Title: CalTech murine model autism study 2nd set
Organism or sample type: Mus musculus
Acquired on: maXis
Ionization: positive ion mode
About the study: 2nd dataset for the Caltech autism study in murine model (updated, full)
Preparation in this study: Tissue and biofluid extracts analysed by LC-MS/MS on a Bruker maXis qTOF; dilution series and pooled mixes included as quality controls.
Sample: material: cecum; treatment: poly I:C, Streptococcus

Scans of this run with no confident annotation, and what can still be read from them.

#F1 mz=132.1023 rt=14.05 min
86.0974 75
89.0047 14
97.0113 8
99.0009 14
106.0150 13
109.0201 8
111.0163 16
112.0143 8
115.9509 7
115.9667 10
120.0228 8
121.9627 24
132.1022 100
Mass differences fit CH2O2 to 86.0974. Likely formula C6H13NO2 ([M+H]+, ion C6H14NO2+).

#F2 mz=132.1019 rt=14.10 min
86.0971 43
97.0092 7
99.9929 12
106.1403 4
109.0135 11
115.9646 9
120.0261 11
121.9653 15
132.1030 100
Mass differences fit CH2O2 to 86.0971. Likely formula C6H13NO2 ([M+H]+, ion C6H14NO2+).

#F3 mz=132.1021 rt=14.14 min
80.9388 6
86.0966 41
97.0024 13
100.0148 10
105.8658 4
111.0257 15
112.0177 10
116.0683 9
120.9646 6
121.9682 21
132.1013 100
Mass differences fit CH2O2 to 86.0966. Likely formula C6H13NO2 ([M+H]+, ion C6H14NO2+).

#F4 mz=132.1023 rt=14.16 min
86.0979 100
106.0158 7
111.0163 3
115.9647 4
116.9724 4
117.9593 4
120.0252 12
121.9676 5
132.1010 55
The ion is C6H14NO2+. A better scan would help confirm this.

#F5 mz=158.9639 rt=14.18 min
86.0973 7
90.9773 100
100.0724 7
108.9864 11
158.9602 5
Reads as inorganic or metal-containing ion.

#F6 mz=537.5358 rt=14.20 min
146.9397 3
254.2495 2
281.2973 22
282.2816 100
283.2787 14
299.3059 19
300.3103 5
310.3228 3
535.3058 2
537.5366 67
Ion formula probably C34H69N2O2+. A better scan would help confirm this.

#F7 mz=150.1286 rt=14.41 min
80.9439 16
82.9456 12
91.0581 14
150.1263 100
The ion is C10H16N+.

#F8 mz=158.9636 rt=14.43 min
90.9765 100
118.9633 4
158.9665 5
Likely salt cluster ion: C2H2O4Na3+. A better scan would help confirm this.

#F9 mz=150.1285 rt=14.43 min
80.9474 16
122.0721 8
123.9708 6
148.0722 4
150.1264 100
The ion is C10H16N+. A better scan would help confirm this.

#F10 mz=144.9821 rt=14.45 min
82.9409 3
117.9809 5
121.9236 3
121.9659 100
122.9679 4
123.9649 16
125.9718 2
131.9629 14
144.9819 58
Reads as inorganic or metal-containing ion.

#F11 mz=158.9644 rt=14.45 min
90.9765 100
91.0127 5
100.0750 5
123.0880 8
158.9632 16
Likely salt cluster ion: C2H2O4Na3+. A better scan would help confirm this.

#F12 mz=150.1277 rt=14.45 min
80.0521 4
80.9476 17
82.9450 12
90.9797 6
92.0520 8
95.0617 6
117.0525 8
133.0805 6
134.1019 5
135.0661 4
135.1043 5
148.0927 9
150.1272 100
Ion formula probably C10H16N+.

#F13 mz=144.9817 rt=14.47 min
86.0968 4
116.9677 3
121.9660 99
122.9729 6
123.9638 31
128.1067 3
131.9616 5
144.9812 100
Reads as inorganic or metal-containing ion.

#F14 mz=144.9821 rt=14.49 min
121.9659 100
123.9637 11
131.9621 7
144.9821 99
Reads as inorganic or metal-containing ion.

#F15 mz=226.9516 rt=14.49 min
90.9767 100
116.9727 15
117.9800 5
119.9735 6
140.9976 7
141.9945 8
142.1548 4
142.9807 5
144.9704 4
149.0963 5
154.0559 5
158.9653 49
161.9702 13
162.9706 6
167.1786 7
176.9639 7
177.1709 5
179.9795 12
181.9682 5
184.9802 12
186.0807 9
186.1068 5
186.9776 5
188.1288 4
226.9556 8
Reads as inorganic or metal-containing ion.
